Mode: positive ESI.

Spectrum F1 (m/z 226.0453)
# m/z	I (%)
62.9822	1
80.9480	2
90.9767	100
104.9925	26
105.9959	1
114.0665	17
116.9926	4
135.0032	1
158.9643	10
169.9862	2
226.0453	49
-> Reads as inorganic or metal-containing ion. It comes off at 0.4 min.

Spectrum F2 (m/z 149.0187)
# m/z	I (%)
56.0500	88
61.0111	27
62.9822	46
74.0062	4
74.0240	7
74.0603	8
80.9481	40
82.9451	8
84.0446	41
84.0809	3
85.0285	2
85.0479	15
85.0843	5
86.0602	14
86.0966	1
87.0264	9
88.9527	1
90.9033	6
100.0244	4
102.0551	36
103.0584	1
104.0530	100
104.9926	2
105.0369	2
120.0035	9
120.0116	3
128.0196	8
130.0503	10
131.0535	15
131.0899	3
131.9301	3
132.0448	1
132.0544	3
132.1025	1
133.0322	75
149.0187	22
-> Low-mass fragments fit 74.0240 C2H4NO2+. It comes off at 0.4 min.

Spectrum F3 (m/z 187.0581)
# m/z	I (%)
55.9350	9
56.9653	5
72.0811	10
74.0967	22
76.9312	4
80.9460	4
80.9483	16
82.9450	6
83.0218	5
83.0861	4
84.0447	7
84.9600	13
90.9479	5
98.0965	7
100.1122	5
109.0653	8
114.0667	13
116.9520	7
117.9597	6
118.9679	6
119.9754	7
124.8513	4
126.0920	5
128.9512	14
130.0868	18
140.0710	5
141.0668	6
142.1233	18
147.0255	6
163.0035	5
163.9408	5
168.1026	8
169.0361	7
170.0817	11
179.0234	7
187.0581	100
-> Tentative composition C6H12NaO5+. This ion alone may not settle the call. It comes off at 0.4 min.

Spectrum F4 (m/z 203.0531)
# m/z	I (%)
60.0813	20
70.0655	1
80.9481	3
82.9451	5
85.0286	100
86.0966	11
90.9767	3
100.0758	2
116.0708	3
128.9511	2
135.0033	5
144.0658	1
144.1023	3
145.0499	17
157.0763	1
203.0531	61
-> Not annotated. It comes off at 0.4 min.

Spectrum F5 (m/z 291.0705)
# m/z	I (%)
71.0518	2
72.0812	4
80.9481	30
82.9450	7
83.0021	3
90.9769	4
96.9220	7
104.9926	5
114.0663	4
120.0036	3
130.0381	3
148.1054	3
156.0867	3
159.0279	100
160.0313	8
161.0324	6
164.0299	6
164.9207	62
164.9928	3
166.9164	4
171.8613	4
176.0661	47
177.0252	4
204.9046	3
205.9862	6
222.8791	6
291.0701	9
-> Likely Inosine, O=c1nc[nH]c2c1ncn2C1OC(CO)C(O)C1O (C10H12N4O5, [M+Na]+). Class: Purine nucleosides. It comes off at 0.4 min.
Peak assignments: m/z 291.0701 C10H12N4NaO5+ (precursor); m/z 176.0661 C5H10N3O4+; m/z 164.0299 C3H6N3O5+; m/z 159.0279 C5H4N4NaO+
Structure candidates for C10H12N4O5 [M+Na]+, most likely first: Inosine, O=c1nc[nH]c2c1ncn2C1OC(CO)C(O)C1O (81%); Allopurinol riboside, OCC1OC(n2ncc3c(O)ncnc32)C(O)C1O (3%); other (16%)

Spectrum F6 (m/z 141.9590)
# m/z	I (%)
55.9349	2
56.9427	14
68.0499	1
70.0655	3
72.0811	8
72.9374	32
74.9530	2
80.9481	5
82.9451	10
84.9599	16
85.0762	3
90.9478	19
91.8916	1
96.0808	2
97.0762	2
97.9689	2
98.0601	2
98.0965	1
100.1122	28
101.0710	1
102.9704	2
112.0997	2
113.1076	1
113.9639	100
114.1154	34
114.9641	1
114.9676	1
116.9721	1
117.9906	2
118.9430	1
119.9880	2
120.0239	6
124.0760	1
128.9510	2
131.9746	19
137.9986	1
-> Reads as inorganic or metal-containing ion. It comes off at 0.4 min.

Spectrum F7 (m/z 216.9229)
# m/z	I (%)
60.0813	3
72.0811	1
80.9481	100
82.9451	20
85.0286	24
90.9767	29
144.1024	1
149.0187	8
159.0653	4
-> Reads as salt cluster ion (C2H2O4ClNa4+). It comes off at 0.5 min.

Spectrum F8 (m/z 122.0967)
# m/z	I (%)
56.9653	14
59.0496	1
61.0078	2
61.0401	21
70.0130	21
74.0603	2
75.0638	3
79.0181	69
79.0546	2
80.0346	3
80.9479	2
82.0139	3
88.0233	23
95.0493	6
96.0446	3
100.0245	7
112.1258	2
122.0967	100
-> Tentative composition C8H12N+. This scan alone may not settle the call. Some main peaks are unassigned, so the spectrum may be mixed. It comes off at 0.5 min.

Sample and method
Organism: Homo sapiens
Acquired on: Q Exactive
Study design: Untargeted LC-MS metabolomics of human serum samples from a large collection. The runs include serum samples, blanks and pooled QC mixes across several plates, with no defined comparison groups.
Sample: material: serum
Data set: U19 T1000 Serum Untargeted Metabolomics
MassIVE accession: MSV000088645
